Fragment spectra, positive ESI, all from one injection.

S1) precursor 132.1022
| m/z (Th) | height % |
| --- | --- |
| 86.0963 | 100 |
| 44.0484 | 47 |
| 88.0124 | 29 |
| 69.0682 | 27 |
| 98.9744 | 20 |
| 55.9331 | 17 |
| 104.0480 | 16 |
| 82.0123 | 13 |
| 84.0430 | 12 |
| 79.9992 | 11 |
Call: [M+H]+ of C6H13NO2; a weak lead is Leucine, CC(C)CC(N)C(=O)O or something close to it. Class: Carboxylic acids and derivatives. This scan alone may not settle the call. (p = 0.51). RT 73 s.
Annotated peaks: 44.0484: C2H6N+ loss of C4H8O2; 84.0430: C4H6NO+ loss of C2H8O; 86.0963: C5H12N+ loss of CH2O2
Candidates for C6H13NO2 [M+H]+, with the chance of each: Leucine, CC(C)CC(N)C(=O)O 0.51; Isoleucine, CCC(C)C(N)C(=O)O 0.09; other 0.40

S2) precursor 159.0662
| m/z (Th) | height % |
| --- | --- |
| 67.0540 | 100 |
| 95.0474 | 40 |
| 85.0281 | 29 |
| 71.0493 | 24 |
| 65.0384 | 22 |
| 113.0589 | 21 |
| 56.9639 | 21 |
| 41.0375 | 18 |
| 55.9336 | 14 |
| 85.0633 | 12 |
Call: Ion C7H11O4+, likely [M+H]+ of C7H10O4; structure open. This scan alone may not settle the call. (p = 0.91). RT 82 s.
Annotated peaks: 41.0375: C3H5+ loss of C4H6O4; 65.0384: C5H5+ loss of C2H6O4; 67.0540: C5H7+ loss of C2H4O4; 71.0493: C4H7O+ loss of C3H4O3; 85.0281: C4H5O2+ loss of C3H6O2; 85.0633: C5H9O+ loss of C2H2O3; 113.0589: C6H9O2+ loss of CH2O2

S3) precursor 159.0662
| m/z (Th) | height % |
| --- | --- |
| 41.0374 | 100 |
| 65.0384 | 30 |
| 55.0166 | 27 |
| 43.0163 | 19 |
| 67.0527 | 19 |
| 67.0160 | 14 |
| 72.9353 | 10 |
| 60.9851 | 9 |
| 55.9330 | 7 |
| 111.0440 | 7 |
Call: Ion C7H11O4+, likely [M+H]+ of C7H10O4; structure open. This scan alone may not settle the call. (p = 0.92). RT 81 s.
Annotated peaks: 41.0374: C3H5+ loss of C4H6O4; 55.0166: C3H3O+ loss of C4H8O3; 65.0384: C5H5+ loss of C2H6O4; 111.0440: C6H7O2+ loss of CH4O2

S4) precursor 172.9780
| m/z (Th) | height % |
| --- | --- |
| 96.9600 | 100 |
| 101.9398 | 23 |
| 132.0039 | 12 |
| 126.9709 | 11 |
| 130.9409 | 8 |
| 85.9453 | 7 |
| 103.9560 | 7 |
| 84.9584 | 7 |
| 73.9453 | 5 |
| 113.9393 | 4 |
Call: Reads as inorganic or metal-containing ion. (p = 0.80). RT 74 s.

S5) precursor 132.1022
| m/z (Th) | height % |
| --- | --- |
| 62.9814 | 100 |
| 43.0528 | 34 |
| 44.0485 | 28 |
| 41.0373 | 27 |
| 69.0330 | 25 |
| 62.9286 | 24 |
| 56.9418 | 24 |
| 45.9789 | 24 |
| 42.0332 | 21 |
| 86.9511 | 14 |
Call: The ion is C6H14NO2+. This scan alone may not settle the call. Much of the strong signal is not assigned to this ion. RT 73 s.

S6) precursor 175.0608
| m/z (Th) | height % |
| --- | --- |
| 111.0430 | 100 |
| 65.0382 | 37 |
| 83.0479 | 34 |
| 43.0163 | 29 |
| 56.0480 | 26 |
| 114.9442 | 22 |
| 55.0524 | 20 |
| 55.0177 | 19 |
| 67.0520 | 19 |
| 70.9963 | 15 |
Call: The ion is C7H11O5+. This scan alone may not settle the call. (p = 0.98). RT 71 s.
Annotated peaks: 55.0177: C3H3O+ loss of C4H8O4; 65.0382: C5H5+ loss of C2H6O5; 83.0479: C5H7O+ loss of C2H4O4; 111.0430: C6H7O2+ loss of CH2O2 + H2O
Candidates for C7H10O5 [M+H]+, with the chance of each: CC1OC(C(=O)O)=CC(O)C1O 0.15; shikimic acid, O=C(O)C1=CC(O)C(O)C(O)C1 0.06; other 0.79

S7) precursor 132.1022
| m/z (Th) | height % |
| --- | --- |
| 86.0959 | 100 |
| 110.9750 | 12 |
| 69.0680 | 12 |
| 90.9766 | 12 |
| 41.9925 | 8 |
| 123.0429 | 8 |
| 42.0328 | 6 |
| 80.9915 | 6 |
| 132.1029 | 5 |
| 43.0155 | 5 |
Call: [M+H]+ of C6H13NO2; a weak lead is Isoleucine, CCC(C)C(N)C(=O)O or something close to it. Class: Carboxylic acids and derivatives. This scan alone may not settle the call. (p = 0.61). RT 72 s.
Annotated peaks: 42.0328: C2H4N+ loss of C4H10O2; 86.0959: C5H12N+ loss of CH2O2
Candidates for C6H13NO2 [M+H]+, with the chance of each: Isoleucine, CCC(C)C(N)C(=O)O 0.61; Leucine, CC(C)CC(N)C(=O)O 0.14; other 0.25

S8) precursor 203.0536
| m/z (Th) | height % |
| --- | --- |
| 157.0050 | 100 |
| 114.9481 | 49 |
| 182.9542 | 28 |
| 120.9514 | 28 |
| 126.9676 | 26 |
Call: Tentative composition C6H12NaO6+. This scan alone may not settle the call. Much of the strong signal is not assigned to this ion. RT 73 s.

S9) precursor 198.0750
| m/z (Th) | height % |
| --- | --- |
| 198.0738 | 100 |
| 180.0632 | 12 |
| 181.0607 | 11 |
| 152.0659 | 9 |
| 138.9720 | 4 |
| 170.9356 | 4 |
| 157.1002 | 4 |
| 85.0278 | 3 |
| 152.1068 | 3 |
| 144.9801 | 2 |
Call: Neutral losses: H2O to 180.0632. Small ions: 85.0278 C4H5O2+. No formula scored well. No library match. RT 76 s.

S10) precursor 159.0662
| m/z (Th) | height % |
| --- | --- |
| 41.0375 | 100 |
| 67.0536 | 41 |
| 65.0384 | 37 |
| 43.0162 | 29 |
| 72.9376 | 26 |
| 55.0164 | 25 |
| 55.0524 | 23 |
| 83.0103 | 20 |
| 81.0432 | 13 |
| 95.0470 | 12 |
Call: Ion C7H11O4+, likely [M+H]+ of C7H10O4; structure open. This scan alone may not settle the call. (p = 0.92). RT 82 s.
Annotated peaks: 41.0375: C3H5+ loss of C4H6O4; 65.0384: C5H5+ loss of C2H6O4; 67.0536: C5H7+ loss of C2H4O4

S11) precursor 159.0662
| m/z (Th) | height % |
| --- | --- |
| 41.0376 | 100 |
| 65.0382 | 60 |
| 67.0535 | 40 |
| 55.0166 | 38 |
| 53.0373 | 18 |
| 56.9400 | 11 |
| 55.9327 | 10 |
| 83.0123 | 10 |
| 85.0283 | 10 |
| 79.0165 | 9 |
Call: Ion C7H11O4+, likely [M+H]+ of C7H10O4; structure open. This scan alone may not settle the call. (p = 0.92). RT 79 s.
Annotated peaks: 41.0376: C3H5+ loss of C4H6O4; 53.0373: C4H5+ loss of C3H6O4; 55.0166: C3H3O+ loss of C4H8O3; 65.0382: C5H5+ loss of C2H6O4; 67.0535: C5H7+ loss of C2H4O4; 79.0165: C5H3O+ loss of C2H8O3; 83.0123: C4H3O2+ loss of C3H8O2; 85.0283: C4H5O2+ loss of C3H6O2

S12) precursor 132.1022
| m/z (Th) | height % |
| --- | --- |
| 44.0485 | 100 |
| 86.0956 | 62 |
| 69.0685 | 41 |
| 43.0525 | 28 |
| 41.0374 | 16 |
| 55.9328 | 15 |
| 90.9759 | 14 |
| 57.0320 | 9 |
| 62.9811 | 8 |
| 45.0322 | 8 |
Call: [M+H]+ of C6H13NO2; a weak lead is Leucine, CC(C)CC(N)C(=O)O or something close to it. Class: Carboxylic acids and derivatives. This scan alone may not settle the call. (p = 0.51). RT 76 s.
Annotated peaks: 41.0374: C3H5+ loss of C3H9NO2; 44.0485: C2H6N+ loss of C4H8O2; 45.0322: C2H5O+ loss of C4H9NO; 69.0685: C5H9+ loss of CH5NO2; 86.0956: C5H12N+ loss of CH2O2
Candidates for C6H13NO2 [M+H]+, with the chance of each: Leucine, CC(C)CC(N)C(=O)O 0.51; Isoleucine, CCC(C)C(N)C(=O)O 0.09; other 0.40

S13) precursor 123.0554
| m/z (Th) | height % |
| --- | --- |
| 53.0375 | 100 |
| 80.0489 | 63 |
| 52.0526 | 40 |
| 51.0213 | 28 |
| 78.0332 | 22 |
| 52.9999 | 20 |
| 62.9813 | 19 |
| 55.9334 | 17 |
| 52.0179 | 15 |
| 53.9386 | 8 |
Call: [M+H]+ of C6H6N2O: Nicotinamide, NC(=O)c1cccnc1. Class: Pyridines and derivatives. This scan alone may not settle the call. (p = 0.93). RT 72 s.
Annotated peaks: 52.0179: C3H2N+ loss of C3H5NO; 53.0375: C4H5+ loss of C2H2N2O; 78.0332: C5H4N+ loss of CH3NO; 80.0489: C5H6N+ loss of HNCO
Candidates for C6H6N2O [M+H]+, with the chance of each: Nicotinamide, NC(=O)c1cccnc1 0.93; other 0.07

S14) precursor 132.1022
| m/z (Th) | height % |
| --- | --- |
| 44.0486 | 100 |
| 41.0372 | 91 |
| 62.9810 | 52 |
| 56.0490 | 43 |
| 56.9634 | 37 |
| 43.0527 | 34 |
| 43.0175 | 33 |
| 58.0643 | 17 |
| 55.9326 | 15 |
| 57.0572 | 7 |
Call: [M+H]+ of C6H13NO2; a weak lead is Leucine, CC(C)CC(N)C(=O)O or something close to it. RT 70 s.

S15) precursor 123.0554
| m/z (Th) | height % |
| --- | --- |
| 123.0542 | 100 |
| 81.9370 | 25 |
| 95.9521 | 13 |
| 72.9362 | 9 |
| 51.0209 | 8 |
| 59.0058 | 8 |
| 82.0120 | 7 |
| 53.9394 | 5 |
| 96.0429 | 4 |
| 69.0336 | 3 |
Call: The ion is C6H7N2O+. This scan alone may not settle the call. RT 73 s.

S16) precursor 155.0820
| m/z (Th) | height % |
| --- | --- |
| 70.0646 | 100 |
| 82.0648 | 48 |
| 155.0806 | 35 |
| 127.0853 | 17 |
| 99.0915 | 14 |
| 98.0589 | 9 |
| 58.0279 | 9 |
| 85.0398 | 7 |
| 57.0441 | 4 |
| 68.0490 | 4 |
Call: Likely Cyclo-prolylglycine, O=C1NCC(=O)N2CCCC12 or a close isomer (C7H10N2O2, [M+H]+). Class: Carboxylic acids and derivatives. (p = 0.90). RT 81 s.
Annotated peaks: 57.0441: C2H5N2+ loss of C5H6O2; 58.0279: C2H4NO+ loss of C5H7NO; 70.0646: C4H8N+ loss of C3H3NO2; 82.0648: C5H8N+ loss of C2H3NO2; 85.0398: C3H5N2O+ loss of C4H6O; 98.0589: C5H8NO+ loss of C2H3NO; 99.0915: C5H11N2+ loss of C2O2; 127.0853: C6H11N2O+ loss of CO; 155.0806: C7H11N2O2+ precursor
Candidates for C7H10N2O2 [M+H]+, with the chance of each: Cyclo-prolylglycine, O=C1NCC(=O)N2CCCC12 0.90; other 0.10

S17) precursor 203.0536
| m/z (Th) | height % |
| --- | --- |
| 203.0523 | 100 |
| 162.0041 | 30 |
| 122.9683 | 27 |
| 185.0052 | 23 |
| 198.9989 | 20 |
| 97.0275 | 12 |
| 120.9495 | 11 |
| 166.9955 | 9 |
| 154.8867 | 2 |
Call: Tentative composition C6H12NaO6+. This scan alone may not settle the call. RT 75 s.

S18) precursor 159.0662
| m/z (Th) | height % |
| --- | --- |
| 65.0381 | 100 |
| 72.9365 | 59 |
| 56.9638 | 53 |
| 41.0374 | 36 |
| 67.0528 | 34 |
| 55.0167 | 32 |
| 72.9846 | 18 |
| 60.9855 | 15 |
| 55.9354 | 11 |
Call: Tentative composition C7H11O4+. (p = 0.76). RT 75 s.
Annotated peaks: 41.0374: C3H5+ loss of C4H6O4; 55.0167: C3H3O+ loss of C4H8O3; 65.0381: C5H5+ loss of C2H6O4; 67.0528: C5H7+ loss of C2H4O4

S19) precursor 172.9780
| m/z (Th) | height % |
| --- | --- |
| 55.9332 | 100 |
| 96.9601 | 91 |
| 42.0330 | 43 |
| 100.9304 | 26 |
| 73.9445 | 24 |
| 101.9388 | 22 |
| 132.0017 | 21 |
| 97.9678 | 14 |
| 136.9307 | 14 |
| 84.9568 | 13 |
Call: Reads as inorganic or metal-containing ion. (p = 0.80). RT 74 s.

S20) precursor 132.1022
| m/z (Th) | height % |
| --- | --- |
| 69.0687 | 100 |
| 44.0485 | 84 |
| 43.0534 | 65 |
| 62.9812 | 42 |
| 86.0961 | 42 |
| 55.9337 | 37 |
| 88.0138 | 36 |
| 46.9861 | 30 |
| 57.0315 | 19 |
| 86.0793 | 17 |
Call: [M+H]+ of C6H13NO2; a weak lead is Leucine, CC(C)CC(N)C(=O)O or something close to it. Class: Carboxylic acids and derivatives. This scan alone may not settle the call. (p = 0.63). RT 73 s.
Annotated peaks: 43.0534: C3H7+ loss of C3H7NO2; 44.0485: C2H6N+ loss of C4H8O2; 69.0687: C5H9+ loss of CH5NO2; 86.0961: C5H12N+ loss of CH2O2
Candidates for C6H13NO2 [M+H]+, with the chance of each: Leucine, CC(C)CC(N)C(=O)O 0.63; Isoleucine, CCC(C)C(N)C(=O)O 0.03; other 0.34

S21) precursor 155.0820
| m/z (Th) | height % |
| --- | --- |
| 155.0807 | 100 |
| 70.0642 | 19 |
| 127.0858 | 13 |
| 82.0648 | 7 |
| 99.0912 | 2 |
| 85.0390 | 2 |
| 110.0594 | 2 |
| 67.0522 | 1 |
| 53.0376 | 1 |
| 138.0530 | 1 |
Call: Likely Cyclo-prolylglycine, O=C1NCC(=O)N2CCCC12 or a close isomer (C7H10N2O2, [M+H]+). Class: Carboxylic acids and derivatives. (p = 0.90). RT 81 s.
Annotated peaks: 53.0376: C4H5+ loss of C3H6N2O2; 70.0642: C4H8N+ loss of C3H3NO2; 82.0648: C5H8N+ loss of C2H3NO2; 85.0390: C3H5N2O+ loss of C4H6O; 99.0912: C5H11N2+ loss of C2O2; 110.0594: C6H8NO+ loss of CH3NO; 127.0858: C6H11N2O+ loss of CO; 155.0807: C7H11N2O2+ precursor
Candidates for C7H10N2O2 [M+H]+, with the chance of each: Cyclo-prolylglycine, O=C1NCC(=O)N2CCCC12 0.90; other 0.10

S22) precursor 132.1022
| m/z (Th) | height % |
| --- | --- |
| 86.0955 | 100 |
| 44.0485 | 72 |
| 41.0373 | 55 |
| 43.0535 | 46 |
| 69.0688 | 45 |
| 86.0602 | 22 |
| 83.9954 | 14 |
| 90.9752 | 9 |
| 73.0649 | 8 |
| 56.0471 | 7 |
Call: [M+H]+ of C6H13NO2; a weak lead is Isoleucine, CCC(C)C(N)C(=O)O or something close to it. Class: Carboxylic acids and derivatives. (p = 0.65). RT 70 s.
Annotated peaks: 43.0535: C3H7+ loss of C3H7NO2; 44.0485: C2H6N+ loss of C4H8O2; 69.0688: C5H9+ loss of CH5NO2; 73.0649: C4H9O+ loss of C2H5NO; 86.0602: C4H8NO+ loss of C2H6O; 86.0955: C5H12N+ loss of CH2O2
Candidates for C6H13NO2 [M+H]+, with the chance of each: Isoleucine, CCC(C)C(N)C(=O)O 0.65; Leucine, CC(C)CC(N)C(=O)O 0.16; other 0.19

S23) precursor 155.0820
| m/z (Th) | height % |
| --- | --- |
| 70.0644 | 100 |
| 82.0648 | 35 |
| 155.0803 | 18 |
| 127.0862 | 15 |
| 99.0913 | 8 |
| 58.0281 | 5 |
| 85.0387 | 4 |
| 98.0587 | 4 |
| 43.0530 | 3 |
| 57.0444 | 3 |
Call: Likely Cyclo-prolylglycine, O=C1NCC(=O)N2CCCC12 or a close isomer (C7H10N2O2, [M+H]+). Class: Carboxylic acids and derivatives. (p = 0.89). RT 82 s.
Annotated peaks: 58.0281: C2H4NO+ loss of C5H7NO; 70.0644: C4H8N+ loss of C3H3NO2; 82.0648: C5H8N+ loss of C2H3NO2; 85.0387: C3H5N2O+ loss of C4H6O; 99.0913: C5H11N2+ loss of C2O2; 127.0862: C6H11N2O+ loss of CO; 155.0803: C7H11N2O2+ precursor
Candidates for C7H10N2O2 [M+H]+, with the chance of each: Cyclo-prolylglycine, O=C1NCC(=O)N2CCCC12 0.89; other 0.11

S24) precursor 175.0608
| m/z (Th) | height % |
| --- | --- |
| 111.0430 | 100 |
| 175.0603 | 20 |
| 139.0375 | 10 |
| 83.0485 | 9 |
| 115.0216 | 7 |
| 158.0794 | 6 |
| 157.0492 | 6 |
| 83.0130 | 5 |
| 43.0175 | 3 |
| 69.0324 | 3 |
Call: Ion C7H11O5+, likely [M+H]+ of C7H10O5; structure open. (p = 0.70). RT 76 s.
Annotated peaks: 83.0130: C4H3O2+ loss of C3H8O3; 83.0485: C5H7O+ loss of C2H4O4; 111.0430: C6H7O2+ loss of CH2O2 + H2O; 139.0375: C7H7O3+ loss of 2 H2O; 157.0492: C7H9O4+ loss of H2O; 175.0603: C7H11O5+ precursor
Candidates for C7H10O5 [M+H]+, with the chance of each: CC1OC(C(=O)O)=CC(O)C1O 0.15; shikimic acid, O=C(O)C1=CC(O)C(O)C(O)C1 0.07; other 0.78

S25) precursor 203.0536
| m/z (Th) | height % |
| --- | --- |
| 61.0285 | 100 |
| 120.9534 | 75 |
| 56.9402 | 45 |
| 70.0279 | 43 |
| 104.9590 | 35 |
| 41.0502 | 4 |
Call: Tentative composition C6H12NaO6+. This scan alone may not settle the call. Much of the strong signal is not assigned to this ion. RT 73 s.

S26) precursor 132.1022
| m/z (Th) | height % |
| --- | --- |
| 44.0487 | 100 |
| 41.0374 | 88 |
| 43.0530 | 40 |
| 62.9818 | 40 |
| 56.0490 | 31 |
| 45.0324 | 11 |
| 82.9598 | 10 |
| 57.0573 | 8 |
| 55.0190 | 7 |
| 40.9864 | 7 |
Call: Ion C6H14NO2+, likely [M+H]+ of C6H13NO2; structure open. Class: Carboxylic acids and derivatives. This scan alone may not settle the call. (p = 0.92). RT 78 s.
Annotated peaks: 41.0374: C3H5+ loss of C3H9NO2; 43.0530: C3H7+ loss of C3H7NO2; 44.0487: C2H6N+ loss of C4H8O2; 45.0324: C2H5O+ loss of C4H9NO; 56.0490: C3H6N+ loss of C3H8O2
Candidates for C6H13NO2 [M+H]+, with the chance of each: Leucine, CC(C)CC(N)C(=O)O 0.44; other 0.56

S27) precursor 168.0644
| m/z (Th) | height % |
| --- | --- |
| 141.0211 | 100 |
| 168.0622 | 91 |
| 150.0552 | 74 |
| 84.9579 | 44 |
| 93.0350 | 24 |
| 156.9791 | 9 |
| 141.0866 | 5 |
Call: Tentative composition C6H11NNaO3+. This scan alone may not settle the call. RT 77 s.

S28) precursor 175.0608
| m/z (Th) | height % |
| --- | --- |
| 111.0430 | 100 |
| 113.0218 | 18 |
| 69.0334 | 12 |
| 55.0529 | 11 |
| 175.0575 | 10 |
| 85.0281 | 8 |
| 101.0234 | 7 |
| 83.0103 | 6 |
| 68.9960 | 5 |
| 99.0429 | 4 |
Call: Ion C7H11O5+, likely [M+H]+ of C7H10O5; structure open. (p = 0.89). RT 71 s.
Annotated peaks: 68.9960: C3HO2+ loss of C4H10O3; 69.0334: C4H5O+ loss of C3H6O4; 85.0281: C4H5O2+ loss of C3H6O3; 99.0429: C5H7O2+ loss of C2H4O3; 101.0234: C4H5O3+ loss of C3H6O2; 111.0430: C6H7O2+ loss of CH2O2 + H2O; 113.0218: C5H5O3+ loss of C2H6O2; 175.0575: C7H11O5+ precursor

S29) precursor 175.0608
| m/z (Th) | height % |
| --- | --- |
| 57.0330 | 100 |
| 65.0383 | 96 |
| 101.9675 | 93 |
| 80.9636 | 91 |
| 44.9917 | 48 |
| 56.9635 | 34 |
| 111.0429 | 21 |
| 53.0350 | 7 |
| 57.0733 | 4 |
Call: Ion C7H11O5+, likely [M+H]+ of C7H10O5; structure open. Much of the strong signal is not assigned to this ion. RT 79 s.

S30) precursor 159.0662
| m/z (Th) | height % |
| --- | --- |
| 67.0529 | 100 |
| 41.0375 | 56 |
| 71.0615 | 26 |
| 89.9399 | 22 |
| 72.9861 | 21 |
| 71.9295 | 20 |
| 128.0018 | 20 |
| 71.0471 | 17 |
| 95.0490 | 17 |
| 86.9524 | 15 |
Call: Neutral losses: CH2O2 + H2O to 95.0490. Small ions: 95.0490 C6H7O+, 41.0375 C3H5+. No formula scored well. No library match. RT 75 s.

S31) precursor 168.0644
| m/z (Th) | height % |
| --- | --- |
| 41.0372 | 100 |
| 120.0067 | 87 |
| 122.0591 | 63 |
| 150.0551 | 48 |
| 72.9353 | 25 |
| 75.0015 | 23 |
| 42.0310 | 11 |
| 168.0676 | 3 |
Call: Tentative composition C6H11NNaO3+. This scan alone may not settle the call. RT 77 s.

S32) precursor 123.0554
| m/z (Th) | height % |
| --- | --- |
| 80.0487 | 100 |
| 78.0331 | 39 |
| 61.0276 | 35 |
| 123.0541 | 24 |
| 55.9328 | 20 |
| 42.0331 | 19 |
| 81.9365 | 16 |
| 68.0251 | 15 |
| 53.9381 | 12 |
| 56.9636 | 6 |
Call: Tentatively Nicotinamide, NC(=O)c1cccnc1 (C6H6N2O, [M+H]+). Class: Pyridines and derivatives. (p = 0.63). RT 74 s.
Annotated peaks: 42.0331: C2H4N+ loss of C4H3NO; 78.0331: C5H4N+ loss of CH3NO; 80.0487: C5H6N+ loss of HNCO; 123.0541: C6H7N2O+ precursor
Candidates for C6H6N2O [M+H]+, with the chance of each: Nicotinamide, NC(=O)c1cccnc1 0.63; other 0.37

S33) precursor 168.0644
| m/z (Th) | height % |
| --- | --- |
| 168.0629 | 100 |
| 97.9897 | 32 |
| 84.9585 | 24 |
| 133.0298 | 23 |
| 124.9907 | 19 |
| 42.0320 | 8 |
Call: Tentative composition C6H11NNaO3+. This scan alone may not settle the call. RT 79 s.

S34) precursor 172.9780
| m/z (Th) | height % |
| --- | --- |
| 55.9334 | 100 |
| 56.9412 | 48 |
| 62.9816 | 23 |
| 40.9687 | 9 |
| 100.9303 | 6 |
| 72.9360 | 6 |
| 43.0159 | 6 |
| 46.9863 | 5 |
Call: Reads as inorganic or metal-containing ion. (p = 0.80). RT 75 s.

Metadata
Source: Aspergillus christenseniae
Instrument: 6545 Q-TOF LC/MS
Strain: IBT 22043
Medium: malt extract autolysate agar
Setting: agar plate screening
Data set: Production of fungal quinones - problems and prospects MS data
